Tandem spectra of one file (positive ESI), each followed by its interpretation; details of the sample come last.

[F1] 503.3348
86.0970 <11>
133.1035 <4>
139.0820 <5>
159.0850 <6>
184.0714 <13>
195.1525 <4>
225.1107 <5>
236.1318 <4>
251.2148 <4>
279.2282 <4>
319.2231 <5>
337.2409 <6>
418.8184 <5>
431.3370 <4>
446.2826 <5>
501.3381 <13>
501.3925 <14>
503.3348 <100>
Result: Unassigned. RT = 9.1 min

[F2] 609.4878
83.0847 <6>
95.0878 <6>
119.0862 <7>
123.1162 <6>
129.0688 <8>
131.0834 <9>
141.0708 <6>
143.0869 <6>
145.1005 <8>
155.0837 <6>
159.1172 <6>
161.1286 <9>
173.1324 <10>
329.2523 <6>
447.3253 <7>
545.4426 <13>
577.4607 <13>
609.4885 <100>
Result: Ion formula probably C40H65O4+. RT = 9.2 min

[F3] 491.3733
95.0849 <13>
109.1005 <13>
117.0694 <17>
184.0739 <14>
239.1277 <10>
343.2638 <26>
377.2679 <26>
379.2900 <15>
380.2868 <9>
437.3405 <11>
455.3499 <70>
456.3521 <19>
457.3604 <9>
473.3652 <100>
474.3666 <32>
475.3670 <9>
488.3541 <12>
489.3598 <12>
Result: The ion is C30H51O5+. This scan alone may not settle the call. RT = 9.0 min

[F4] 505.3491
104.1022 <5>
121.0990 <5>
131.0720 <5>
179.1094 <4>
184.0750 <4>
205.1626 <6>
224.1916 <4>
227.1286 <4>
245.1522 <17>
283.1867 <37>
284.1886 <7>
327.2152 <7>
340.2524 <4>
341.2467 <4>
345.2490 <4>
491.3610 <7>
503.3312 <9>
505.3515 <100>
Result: Ion formula probably C28H50NaO6+. This scan alone may not settle the call. RT = 9.1 min

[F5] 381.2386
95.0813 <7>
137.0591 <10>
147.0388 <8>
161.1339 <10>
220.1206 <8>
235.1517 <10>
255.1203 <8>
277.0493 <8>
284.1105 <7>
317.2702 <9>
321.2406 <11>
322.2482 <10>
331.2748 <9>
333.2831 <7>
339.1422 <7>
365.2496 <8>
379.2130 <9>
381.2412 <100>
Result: Ion formula probably C23H34NaO3+. This scan alone may not settle the call. RT = 9.0 min

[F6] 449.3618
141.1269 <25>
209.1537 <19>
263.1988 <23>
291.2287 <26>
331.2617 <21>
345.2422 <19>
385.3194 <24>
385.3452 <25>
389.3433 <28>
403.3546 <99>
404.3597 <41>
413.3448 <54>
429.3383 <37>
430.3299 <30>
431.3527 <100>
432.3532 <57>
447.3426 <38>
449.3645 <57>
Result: Ion formula probably C28H49O4+. RT = 9.3 min

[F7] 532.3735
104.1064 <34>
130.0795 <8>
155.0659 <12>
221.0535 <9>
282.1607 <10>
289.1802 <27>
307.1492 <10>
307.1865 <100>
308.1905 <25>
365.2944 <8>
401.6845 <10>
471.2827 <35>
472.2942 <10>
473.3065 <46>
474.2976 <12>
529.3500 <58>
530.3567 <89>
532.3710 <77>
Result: Ion formula probably C26H56NNaO6P+. RT = 9.0 min

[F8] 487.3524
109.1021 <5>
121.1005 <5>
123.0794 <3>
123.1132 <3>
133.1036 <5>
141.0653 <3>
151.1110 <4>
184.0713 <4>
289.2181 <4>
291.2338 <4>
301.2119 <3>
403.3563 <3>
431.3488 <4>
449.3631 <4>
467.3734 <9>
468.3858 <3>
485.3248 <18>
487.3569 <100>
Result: Fragments with one fitting formula: 141.0653 C6H9N2O2+, 121.1005 C9H13+. RT = 9.3 min

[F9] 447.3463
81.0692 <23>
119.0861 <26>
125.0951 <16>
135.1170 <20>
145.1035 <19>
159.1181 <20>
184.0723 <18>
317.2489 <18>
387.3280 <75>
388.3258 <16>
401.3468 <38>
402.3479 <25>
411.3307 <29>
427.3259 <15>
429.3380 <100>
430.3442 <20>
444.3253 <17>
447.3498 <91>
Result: Fragments with one fitting formula: 135.1170 C10H15+. RT = 8.9 min

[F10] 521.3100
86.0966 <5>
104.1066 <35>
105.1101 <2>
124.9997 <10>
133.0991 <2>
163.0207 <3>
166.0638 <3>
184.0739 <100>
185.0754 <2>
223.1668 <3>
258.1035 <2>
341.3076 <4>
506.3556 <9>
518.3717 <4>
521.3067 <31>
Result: Fragments with one fitting formula: 104.1066 C5H14NO+, 86.0966 C5H12N+. Possible markers: 104.1066 (choline). RT = 8.9 min

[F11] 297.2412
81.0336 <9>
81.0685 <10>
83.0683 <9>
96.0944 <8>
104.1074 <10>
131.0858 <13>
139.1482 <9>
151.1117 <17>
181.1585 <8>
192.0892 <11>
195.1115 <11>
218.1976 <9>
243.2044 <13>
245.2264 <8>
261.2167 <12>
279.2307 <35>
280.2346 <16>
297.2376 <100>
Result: Precursor loses H2O to 279.2307. Fragments with one fitting formula: 151.1117 C10H15O+, 139.1482 C10H19+, 104.1074 C5H14NO+, 81.0336 C5H5O+. Possible markers: 104.1074 (choline). RT = 9.0 min

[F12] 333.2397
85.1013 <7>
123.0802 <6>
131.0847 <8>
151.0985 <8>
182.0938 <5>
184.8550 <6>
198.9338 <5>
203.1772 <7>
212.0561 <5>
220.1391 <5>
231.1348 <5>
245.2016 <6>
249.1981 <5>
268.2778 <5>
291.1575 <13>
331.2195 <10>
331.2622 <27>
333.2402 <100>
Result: Fragments with one fitting formula: 123.0802 C8H11O+, 85.1013 C6H13+. RT = 8.9 min

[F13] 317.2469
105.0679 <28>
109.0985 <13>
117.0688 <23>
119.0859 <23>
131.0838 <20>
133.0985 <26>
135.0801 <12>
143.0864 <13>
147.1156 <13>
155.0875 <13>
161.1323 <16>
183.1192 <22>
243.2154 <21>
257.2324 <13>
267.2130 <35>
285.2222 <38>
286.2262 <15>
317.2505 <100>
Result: Fragments with one fitting formula: 161.1323 C12H17+, 135.0801 C9H11O+, 119.0859 C9H11+. RT = 9.1 min

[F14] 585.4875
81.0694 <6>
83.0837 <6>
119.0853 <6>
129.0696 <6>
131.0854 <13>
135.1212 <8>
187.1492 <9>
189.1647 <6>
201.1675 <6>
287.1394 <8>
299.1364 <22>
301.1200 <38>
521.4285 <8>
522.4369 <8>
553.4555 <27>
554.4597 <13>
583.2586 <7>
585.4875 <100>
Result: Ion formula probably C38H65O4+. This scan alone may not settle the call. RT = 9.2 min

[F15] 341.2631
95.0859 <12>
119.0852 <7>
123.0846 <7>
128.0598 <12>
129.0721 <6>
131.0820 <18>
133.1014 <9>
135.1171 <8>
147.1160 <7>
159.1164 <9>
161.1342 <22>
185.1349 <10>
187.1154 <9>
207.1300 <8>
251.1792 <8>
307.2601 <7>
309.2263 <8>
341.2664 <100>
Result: Fragments with one fitting formula: 135.1171 C10H15+, 133.1014 C10H13+, 119.0852 C9H11+, 95.0859 C7H11+. RT = 9.0 min

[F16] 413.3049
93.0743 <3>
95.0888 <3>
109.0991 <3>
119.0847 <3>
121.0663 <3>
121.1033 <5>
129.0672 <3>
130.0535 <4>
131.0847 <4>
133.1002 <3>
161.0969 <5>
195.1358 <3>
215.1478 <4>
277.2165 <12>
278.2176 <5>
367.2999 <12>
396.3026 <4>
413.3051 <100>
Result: C27H41O3+; most likely C27H40O3 as [M+H]+. No structure assigned. RT = 9.3 min

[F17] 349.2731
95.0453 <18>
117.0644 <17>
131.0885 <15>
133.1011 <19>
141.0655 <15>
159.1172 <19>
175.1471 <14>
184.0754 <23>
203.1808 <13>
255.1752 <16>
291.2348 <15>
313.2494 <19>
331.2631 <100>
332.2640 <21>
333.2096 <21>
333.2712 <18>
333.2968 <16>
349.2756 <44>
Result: The ion is C22H37O3+. Some main peaks are unassigned, so the spectrum may be mixed. RT = 8.9 min

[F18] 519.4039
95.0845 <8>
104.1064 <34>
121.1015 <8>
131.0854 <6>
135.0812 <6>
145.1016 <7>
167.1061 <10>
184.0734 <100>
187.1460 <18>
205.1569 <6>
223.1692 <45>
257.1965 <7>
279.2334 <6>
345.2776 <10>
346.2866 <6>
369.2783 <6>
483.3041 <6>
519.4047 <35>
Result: Fragments with one fitting formula: 131.0854 C10H11+, 121.1015 C9H13+, 104.1064 C5H14NO+. Possible markers: 104.1064 (choline). RT = 9.1 min

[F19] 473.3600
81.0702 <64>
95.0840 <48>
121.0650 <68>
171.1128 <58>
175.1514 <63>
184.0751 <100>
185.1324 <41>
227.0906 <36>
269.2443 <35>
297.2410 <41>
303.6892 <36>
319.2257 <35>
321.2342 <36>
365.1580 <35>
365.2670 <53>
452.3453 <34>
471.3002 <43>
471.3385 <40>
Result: Fragments with one fitting formula: 171.1128 C8H15N2O2+, 121.0650 C8H9O+, 81.0702 C6H9+. RT = 9.0 min

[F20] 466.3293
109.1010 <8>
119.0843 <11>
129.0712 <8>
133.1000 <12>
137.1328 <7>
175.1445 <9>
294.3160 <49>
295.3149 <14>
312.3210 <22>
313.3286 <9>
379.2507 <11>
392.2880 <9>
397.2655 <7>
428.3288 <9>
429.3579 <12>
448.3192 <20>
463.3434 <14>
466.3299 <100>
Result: Ion formula probably C23H49NO6P+. RT = 8.9 min

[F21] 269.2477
81.0679 <14>
83.0846 <12> [C6H11+]
95.0854 <18> [C7H11+]
97.0635 <17>
97.1007 <23> [C7H13+]
111.1144 <18>
121.1026 <22>
123.1152 <22>
125.0963 <26> [C8H13O+]
135.1177 <29>
137.1329 <13> [C10H17+]
149.1329 <35>
163.1482 <13>
219.2113 <100> [C16H27+]
220.2121 <17>
237.2221 <60> [C16H29O+]
238.2262 <13>
269.2467 <35> [C17H33O2+ precursor]
Result: The ion is C17H33O2+. This scan alone may not settle the call. Estimated probability 0.96. RT = 9.0 min

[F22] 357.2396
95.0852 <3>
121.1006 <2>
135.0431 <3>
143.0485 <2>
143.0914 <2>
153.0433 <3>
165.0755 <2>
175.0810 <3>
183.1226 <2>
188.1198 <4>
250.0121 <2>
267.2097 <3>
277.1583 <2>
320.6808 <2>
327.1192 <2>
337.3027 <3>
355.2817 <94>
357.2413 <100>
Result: Ion formula probably C21H34NaO3+. This scan alone may not settle the call. RT = 9.1 min

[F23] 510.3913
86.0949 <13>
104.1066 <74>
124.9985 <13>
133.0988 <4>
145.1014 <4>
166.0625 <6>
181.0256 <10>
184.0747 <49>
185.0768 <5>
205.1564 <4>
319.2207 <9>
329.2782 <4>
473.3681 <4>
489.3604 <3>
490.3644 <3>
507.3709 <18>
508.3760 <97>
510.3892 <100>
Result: The ion is C26H57NO6P+. RT = 9.0 min

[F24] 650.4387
86.0977 <3>
124.9989 <7> [C2H6O4P+]
166.0635 <2>
184.0730 <100> [C5H15NO4P+]
185.0767 <9>
648.4355 <3>
650.4390 <38> [C33H65NO9P+ precursor]
Result: A weak lead: PC 25:1;O, C33H64NO9P, [M+H]+. Estimated probability 0.54. RT = 9.3 min

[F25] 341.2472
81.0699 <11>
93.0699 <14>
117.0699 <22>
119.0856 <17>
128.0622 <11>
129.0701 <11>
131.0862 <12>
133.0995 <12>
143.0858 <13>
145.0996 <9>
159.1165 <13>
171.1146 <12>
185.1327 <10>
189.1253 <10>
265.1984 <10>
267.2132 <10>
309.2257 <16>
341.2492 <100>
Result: Fragments with one fitting formula: 159.1165 C12H15+, 143.0858 C11H11+, 129.0701 C10H9+, 119.0856 C9H11+, 117.0699 C9H9+, 93.0699 C7H9+, 81.0699 C6H9+. RT = 9.3 min

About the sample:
Source: Homo sapiens
MS platform: maXis 4G
Preparation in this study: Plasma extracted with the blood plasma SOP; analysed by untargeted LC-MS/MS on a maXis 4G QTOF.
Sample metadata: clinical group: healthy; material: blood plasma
Title: Nobel twin study blood plasma
